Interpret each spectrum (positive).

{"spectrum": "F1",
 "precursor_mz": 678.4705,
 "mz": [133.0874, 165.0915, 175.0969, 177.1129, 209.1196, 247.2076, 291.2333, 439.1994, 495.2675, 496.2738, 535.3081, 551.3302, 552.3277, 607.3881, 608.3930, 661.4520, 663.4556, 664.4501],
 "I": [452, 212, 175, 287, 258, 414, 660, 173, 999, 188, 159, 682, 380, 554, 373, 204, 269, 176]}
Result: Neutral losses: NH3 to 661.4520. Tentative formulas, best first: C42H64NO6+ (score 0.09, explains 93%). RT = 465 s

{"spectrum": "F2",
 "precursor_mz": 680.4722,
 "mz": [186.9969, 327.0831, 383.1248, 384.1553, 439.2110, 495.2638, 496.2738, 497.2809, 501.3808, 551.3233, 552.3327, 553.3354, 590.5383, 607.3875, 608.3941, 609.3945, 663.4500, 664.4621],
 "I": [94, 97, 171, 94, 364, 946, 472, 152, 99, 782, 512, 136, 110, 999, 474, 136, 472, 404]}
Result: Likely Tris(2,4-di-tert-butylphenyl)phosphate, CC(C)(C)c1ccc(OP(=O)(Oc2ccc(C(C)(C)C)cc2C(C)(C)C)Oc2ccc(C(C)(C)C)cc2C(C)(C)C)c(C(C)(C)C)c1 (C42H63O4P, [M+NH4]+). Class: Organic phosphoric acids and derivatives. RT = 476 s.
Possible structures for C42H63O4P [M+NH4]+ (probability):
0.77 Tris(2,4-di-tert-butylphenyl)phosphate, CC(C)(C)c1ccc(OP(=O)(Oc2ccc(C(C)(C)C)cc2C(C)(C)C)Oc2ccc(C(C)(C)C)cc2C(C)(C)C)c(C(C)(C)C)c1
0.23 none of these
Peaks:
495.2638 C30H40O4P+
497.2809 C30H42O4P+
551.3233 C34H48O4P+
607.3875 C38H56O4P+ loss of C4H11N
663.4500 C42H64O4P+ loss of NH3

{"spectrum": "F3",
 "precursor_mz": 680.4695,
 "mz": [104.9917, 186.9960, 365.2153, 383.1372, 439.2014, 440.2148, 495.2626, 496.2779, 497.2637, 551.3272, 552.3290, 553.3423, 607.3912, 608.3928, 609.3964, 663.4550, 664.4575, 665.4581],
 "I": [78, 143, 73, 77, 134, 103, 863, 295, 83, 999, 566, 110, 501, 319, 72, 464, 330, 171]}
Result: Ion formula probably C42H67NO4P+. RT = 479 s.
Peaks:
383.1372 C22H24O4P+
439.2014 C26H32O4P+
495.2626 C30H40O4P+
551.3272 C34H48O4P+
552.3290 C33H47NO4P+
553.3423 C34H50O4P+
607.3912 C38H56O4P+ loss of C4H11N
608.3928 C37H55NO4P+ loss of C5H12
663.4550 C42H64O4P+ loss of NH3

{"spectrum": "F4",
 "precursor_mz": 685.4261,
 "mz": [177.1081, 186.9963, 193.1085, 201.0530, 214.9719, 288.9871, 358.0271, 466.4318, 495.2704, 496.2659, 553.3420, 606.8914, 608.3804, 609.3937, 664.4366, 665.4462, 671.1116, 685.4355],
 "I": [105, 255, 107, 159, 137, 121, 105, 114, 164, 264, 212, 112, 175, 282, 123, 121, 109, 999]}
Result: Ion formula probably C42H63NaO4P+. Another ion of the same compound would help confirm this. RT = 480 s

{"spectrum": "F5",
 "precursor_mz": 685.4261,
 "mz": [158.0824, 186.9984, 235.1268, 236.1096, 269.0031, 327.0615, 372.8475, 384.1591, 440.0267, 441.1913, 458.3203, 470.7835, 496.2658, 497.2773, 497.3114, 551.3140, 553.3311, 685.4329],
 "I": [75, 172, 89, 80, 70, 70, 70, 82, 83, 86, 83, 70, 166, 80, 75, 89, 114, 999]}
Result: Ion formula probably C42H63NaO4P+. Another ion of the same compound would help confirm this. RT = 482 s

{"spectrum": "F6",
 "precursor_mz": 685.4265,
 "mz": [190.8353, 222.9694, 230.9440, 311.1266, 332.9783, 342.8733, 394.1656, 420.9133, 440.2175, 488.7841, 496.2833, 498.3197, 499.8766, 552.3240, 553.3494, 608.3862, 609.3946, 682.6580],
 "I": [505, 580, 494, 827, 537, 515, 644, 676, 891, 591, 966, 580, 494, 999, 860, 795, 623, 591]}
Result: Ion formula probably C42H63NaO4P+. Another ion of the same compound would help confirm this. RT = 483 s

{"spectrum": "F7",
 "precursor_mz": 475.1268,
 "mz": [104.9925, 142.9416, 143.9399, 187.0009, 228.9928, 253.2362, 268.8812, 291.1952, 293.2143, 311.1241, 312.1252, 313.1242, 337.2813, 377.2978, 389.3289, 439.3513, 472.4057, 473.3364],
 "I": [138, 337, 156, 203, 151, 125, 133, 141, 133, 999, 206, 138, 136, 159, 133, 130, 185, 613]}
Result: No confident match or formula. RT = 486 s

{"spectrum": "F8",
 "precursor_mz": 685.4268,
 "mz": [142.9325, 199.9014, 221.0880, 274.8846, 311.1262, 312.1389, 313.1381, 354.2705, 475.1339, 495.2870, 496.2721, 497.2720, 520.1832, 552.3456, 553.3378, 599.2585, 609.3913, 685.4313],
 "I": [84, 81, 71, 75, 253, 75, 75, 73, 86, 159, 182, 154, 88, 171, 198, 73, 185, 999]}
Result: Ion formula probably C42H63NaO4P+. Another ion of the same compound would help confirm this. RT = 487 s

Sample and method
Instrument: impact
Material: sea surface water
Extract: carbon solid-phase filter
Method: injection 20 uL
Study: CAICE CARB C18 Aerosol Headspace Samples Maxis Impact LCMS Runs
Tags: CAICE
